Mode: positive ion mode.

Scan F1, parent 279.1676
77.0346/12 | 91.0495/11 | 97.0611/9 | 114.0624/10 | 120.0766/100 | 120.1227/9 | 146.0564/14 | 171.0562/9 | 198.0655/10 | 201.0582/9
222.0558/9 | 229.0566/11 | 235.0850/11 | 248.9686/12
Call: No confident match or formula. tR 3.2 min.

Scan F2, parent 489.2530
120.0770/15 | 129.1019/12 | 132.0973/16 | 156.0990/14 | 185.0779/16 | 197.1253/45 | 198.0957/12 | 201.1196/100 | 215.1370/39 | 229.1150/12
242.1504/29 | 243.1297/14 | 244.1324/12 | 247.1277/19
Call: By mass alone: 129.1019 C6H13N2O+. tR 3.5 min.

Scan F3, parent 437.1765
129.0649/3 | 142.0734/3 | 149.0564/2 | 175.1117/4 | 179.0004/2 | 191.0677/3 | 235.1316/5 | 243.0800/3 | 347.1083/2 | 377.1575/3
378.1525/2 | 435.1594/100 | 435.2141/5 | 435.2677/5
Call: Ion formula probably C20H30NaO9+. A better scan would help confirm this. tR 5.0 min.

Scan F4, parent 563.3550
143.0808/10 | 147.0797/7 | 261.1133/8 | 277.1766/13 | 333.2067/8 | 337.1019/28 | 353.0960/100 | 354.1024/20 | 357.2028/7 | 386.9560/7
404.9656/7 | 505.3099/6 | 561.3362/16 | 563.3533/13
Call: By mass alone: 143.0808 C6H11N2O2+. tR 5.5 min.

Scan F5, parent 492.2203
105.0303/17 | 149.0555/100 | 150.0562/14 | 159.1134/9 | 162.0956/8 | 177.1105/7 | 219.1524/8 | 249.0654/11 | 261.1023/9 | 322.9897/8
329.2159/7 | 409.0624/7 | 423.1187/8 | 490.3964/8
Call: Ion formula probably C25H34NO9+. A better scan would help confirm this. Some main peaks are unassigned, so the spectrum may be mixed. tR 5.9 min.

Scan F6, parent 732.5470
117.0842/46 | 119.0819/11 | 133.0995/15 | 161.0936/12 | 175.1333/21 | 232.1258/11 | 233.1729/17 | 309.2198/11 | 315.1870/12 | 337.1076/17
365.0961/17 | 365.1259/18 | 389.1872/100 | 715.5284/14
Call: Ion formula probably C36H78NO13+. A better scan would help confirm this. tR 6.1 min.

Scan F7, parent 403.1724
77.0314/3 | 105.0295/33 | 106.0320/6 | 123.0071/3 | 149.0567/100 "C7H10NaO2+" | 149.1185/3 | 150.0601/11 | 151.0192/3 | 164.9140/3 | 208.9605/3
233.1850/4 | 238.1322/3 | 285.1115/4 | 401.2397/6
Call: Ion formula probably C20H28NaO7+. A better scan would help confirm this. Estimated probability 0.81. tR 6.3 min.

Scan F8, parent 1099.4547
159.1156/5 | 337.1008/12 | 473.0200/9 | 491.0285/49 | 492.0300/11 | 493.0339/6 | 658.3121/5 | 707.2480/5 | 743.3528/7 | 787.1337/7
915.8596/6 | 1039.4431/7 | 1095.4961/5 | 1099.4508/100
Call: By mass alone: 159.1156 C12H15+. tR 6.5 min.

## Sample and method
Sample origin: Homo sapiens
MS platform: maXis
Study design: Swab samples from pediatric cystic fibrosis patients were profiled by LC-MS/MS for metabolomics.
Clinical group: pediatric cystic fibrosis
Method: maXis LC-MS/MS
Title: Pediatric CF samples
